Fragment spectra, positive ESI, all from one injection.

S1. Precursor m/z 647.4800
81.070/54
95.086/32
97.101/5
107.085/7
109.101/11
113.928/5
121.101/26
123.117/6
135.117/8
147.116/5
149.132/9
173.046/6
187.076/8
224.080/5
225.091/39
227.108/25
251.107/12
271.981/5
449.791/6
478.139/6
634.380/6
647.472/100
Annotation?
Low-mass fragments fit 149.132 C11H17+, 121.101 C9H13+, 109.101 C8H13+, 95.086 C7H11+, 81.070 C6H9+. No confident formula. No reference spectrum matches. Eluted at 5.8 min.

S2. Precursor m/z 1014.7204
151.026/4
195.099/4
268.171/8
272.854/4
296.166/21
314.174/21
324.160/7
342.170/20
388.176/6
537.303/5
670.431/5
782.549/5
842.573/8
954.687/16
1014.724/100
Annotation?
Best ion formula, uncertain: C57H101NNaO12+. Another ion of the same compound would help confirm this. Confidence 0.57. Eluted at 6.3 min.

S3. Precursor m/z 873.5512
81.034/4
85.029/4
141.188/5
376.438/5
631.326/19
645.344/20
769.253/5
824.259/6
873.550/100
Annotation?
Low-mass fragments fit 85.029 C4H5O2+, 81.034 C5H5O+. No confident formula. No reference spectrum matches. Eluted at 6.4 min.

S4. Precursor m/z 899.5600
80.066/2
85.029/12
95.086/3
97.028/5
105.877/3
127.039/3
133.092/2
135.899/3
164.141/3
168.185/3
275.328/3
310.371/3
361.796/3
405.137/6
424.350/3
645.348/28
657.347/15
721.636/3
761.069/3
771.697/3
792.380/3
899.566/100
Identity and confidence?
Low-mass fragments fit 127.039 C6H7O3+, 97.028 C5H5O2+, 95.086 C7H11+, 85.029 C4H5O2+. No confident formula. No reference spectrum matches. Eluted at 6.4 min.

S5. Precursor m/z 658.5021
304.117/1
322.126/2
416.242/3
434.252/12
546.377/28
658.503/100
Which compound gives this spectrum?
Ranked ion formulas (unconfirmed): C44H68NOS+ (100% of fragment height). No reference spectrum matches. Eluted at 6.7 min.

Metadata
Species: Bacillus subtilis
MS platform: Q Exactive
Sample: medium: LB
Dataset: Bacilus subtilis fungus interaction II
Repository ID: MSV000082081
